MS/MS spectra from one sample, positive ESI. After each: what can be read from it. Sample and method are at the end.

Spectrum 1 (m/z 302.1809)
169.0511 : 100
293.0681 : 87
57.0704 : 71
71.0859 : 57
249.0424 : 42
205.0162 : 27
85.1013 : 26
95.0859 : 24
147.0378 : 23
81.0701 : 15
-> By mass alone: 95.0859 C7H11+, 85.1013 C6H13+, 81.0701 C6H9+, 71.0859 C5H11+, 57.0704 C4H9+. No confident formula. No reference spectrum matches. RT 534 s.

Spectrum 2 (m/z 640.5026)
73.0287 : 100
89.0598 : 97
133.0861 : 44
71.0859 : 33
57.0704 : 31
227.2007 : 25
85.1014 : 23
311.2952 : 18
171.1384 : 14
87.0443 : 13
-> By mass alone: 171.1384 C10H19O2+, 89.0598 C4H9O2+, 87.0443 C4H7O2+, 85.1014 C6H13+, 73.0287 C3H5O2+, 71.0859 C5H11+, 57.0704 C4H9+. No confident formula. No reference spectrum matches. RT 537 s.

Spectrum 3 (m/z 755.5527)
297.2790 : 100 [C19H37O2+]
89.0599 : 31 [C4H9O2+]
133.0861 : 15
283.2636 : 13 [C18H35O2+]
298.2824 : 8
73.0288 : 7 [C3H5O2+]
87.0442 : 5 [C4H7O2+]
81.0702 : 5 [C6H9+]
57.0705 : 5 [C4H9+]
95.0858 : 4
-> Ion formula probably C39H79O13+. This ion alone may not settle the call. Confidence 0.75. RT 507 s.

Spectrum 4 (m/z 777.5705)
777.5708 : 100 [C40H82NaO12+ (precursor)]
89.0598 : 37 [C4H9O2+]
227.2015 : 31 [C14H27O2+]
133.0864 : 24
87.0443 : 17 [C4H7O2+]
81.0703 : 12 [C6H9+]
95.0857 : 11 [C7H11+]
109.1011 : 7 [C8H13+]
57.0704 : 6 [C4H9+]
105.0703 : 6 [C8H9+]
-> [M+Na]+ of C40H82O12; a weak lead is CCCCCCCCCCCCCCCCCCOCCOCCOCCOCCOCCOCCOCCOCCOCCOCCOCCO or something close to it. This ion alone may not settle the call. Confidence 0.53. RT 548 s.

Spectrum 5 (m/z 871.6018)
171.1381 : 100 [C10H19O2+]
199.1694 : 98 [C12H23O2+]
309.2787 : 36 [C20H37O2+]
89.0599 : 23 [C4H9O2+]
133.0861 : 12
227.2008 : 10 [C14H27O2+]
57.0704 : 8 [C4H9+]
81.0701 : 7 [C6H9+]
87.0442 : 6 [C4H7O2+]
95.0857 : 6 [C7H11+]
-> Ion formula probably C44H87O16+. This ion alone may not settle the call. Confidence 0.62. RT 489 s.

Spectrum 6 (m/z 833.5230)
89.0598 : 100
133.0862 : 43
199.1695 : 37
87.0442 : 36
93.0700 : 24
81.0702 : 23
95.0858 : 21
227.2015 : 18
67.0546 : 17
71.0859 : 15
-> By mass alone: 95.0858 C7H11+, 93.0700 C7H9+, 89.0598 C4H9O2+, 87.0442 C4H7O2+, 81.0702 C6H9+, 71.0859 C5H11+, 67.0546 C5H7+. No confident formula. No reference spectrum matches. RT 539 s.

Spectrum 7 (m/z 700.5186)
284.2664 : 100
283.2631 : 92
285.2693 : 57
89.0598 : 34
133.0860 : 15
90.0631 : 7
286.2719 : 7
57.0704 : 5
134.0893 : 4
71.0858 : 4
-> By mass alone: 89.0598 C4H9O2+. No confident formula. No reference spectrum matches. RT 488 s.

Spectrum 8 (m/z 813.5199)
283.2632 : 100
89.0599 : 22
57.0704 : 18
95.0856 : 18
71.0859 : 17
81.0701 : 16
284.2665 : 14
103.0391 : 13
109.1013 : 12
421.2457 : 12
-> By mass alone: 109.1013 C8H13+, 103.0391 C4H7O3+, 95.0856 C7H11+, 89.0599 C4H9O2+, 81.0701 C6H9+, 71.0859 C5H11+, 57.0704 C4H9+. No confident formula. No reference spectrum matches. RT 484 s.

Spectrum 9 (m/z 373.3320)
311.2942 : 100 [C20H39O2+ (loss of C2H6O2)]
89.0597 : 17
57.0704 : 14 [C4H9+]
312.2951 : 6
91.9260 : 6
71.0859 : 5 [C5H11+]
67.0548 : 5 [C5H7+]
95.0859 : 5 [C7H11+]
85.1013 : 4 [C6H13+]
80.0257 : 4
-> [M+H]+ of C22H44O4; probably 2-(2-hydroxyethoxy)ethyl octadecanoate, CCCCCCCCCCCCCCCCCC(=O)OCCOCCO or a near isomer. Confidence 0.73. RT 539 s.
Candidates for C22H44O4 [M+H]+, with the chance of each: 2-(2-hydroxyethoxy)ethyl octadecanoate, CCCCCCCCCCCCCCCCCC(=O)OCCOCCO: 0.73; 2-(2-hydroxyethoxy)ethyl 16-methylheptadecanoate, CC(C)CCCCCCCCCCCCCCC(=O)OCCOCCO: 0.03; none of these: 0.24

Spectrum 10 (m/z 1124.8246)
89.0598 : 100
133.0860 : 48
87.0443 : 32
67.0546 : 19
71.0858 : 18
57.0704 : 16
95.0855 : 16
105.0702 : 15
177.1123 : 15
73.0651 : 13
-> By mass alone: 105.0702 C8H9+, 95.0855 C7H11+, 89.0598 C4H9O2+, 87.0443 C4H7O2+, 73.0651 C4H9O+, 71.0858 C5H11+, 67.0546 C5H7+, 57.0704 C4H9+. No confident formula. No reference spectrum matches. RT 536 s.

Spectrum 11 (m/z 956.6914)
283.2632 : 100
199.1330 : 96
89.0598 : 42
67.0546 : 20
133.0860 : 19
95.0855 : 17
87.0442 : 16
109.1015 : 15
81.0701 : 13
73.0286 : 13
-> By mass alone: 109.1015 C8H13+, 95.0855 C7H11+, 89.0598 C4H9O2+, 87.0442 C4H7O2+, 81.0701 C6H9+, 73.0286 C3H5O2+, 67.0546 C5H7+. No confident formula. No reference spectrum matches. RT 539 s.

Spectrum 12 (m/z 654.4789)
283.2633 : 100 [C18H35O2+]
73.0288 : 18 [C3H5O2+]
89.0599 : 12 [C4H9O2+]
284.2671 : 8
311.2940 : 6 [C20H39O2+]
133.0862 : 6
87.0442 : 3
117.0550 : 3
-> [M+NH4]+ of C33H64O11; a weak lead is CCCCCCCCCCCCCCCC(=O)OCCOCCOCCOCCOCCOCCOCCOCC(=O)OC or something close to it. Confidence 0.51. RT 516 s.
Candidates for C33H64O11 [M+NH4]+, with the chance of each: CCCCCCCCCCCCCCCC(=O)OCCOCCOCCOCCOCCOCCOCCOCCC(=O)O: 0.30; CCCCCCCCCCCCCCCC(=O)OCCOCCOCCOCCOCCOCCOCCOCC(=O)OC: 0.30; none of these: 0.40

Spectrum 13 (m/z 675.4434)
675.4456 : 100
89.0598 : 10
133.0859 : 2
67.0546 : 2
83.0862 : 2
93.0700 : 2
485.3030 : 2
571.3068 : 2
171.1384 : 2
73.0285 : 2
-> By mass alone: 171.1384 C10H19O2+, 93.0700 C7H9+, 89.0598 C4H9O2+, 83.0862 C6H11+, 73.0285 C3H5O2+, 67.0546 C5H7+. No confident formula. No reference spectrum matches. RT 531 s.

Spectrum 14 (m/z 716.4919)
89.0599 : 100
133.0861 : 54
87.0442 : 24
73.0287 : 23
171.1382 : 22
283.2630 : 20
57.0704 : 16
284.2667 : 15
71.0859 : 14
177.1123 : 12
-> By mass alone: 171.1382 C10H19O2+, 89.0599 C4H9O2+, 87.0442 C4H7O2+, 73.0287 C3H5O2+, 71.0859 C5H11+, 57.0704 C4H9+. Ranked ion formulas (unconfirmed): C38H70NO11+ 0.08. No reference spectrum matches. RT 484 s.

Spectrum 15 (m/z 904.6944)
89.0598 : 100 [C4H9O2+]
133.0860 : 39
87.0442 : 28 [C4H7O2+]
57.0704 : 24 [C4H9+]
71.0859 : 16 [C5H11+]
73.0651 : 12 [C4H9O+]
177.1121 : 12
67.0546 : 11 [C5H7+]
85.1014 : 10 [C6H13+]
81.0701 : 10 [C6H9+]
-> [M+NH4]+ of C46H94O15; a weak lead is CCCCCCCCCCCCCCCCCCOCCOCCOCCOCCOCCOCCOCCOCCOCCOCCOCCOCCOCCOCCO or something close to it. Confidence 0.64. RT 545 s.
Candidates for C46H94O15 [M+NH4]+, with the chance of each: CCCCCCCCCCCCCCCCCCOCCOCCOCCOCCOCCOCCOCCOCCOCCOCCOCCOCCOCCOCCO: 0.64; none of these: 0.36

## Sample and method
Acquired on: Q Exactive
Study design: Study assesses how swabs used for collecting fecal samples affect LC-MS metabolomics. Swab types S1, S2 and S3 were extracted with water, ethanol or methanol at different concentrations, alongside swab-free blanks and fecal dilution series.
Method: C18 RP-UHPLC Q Exactive positive
Run type: blank
Project: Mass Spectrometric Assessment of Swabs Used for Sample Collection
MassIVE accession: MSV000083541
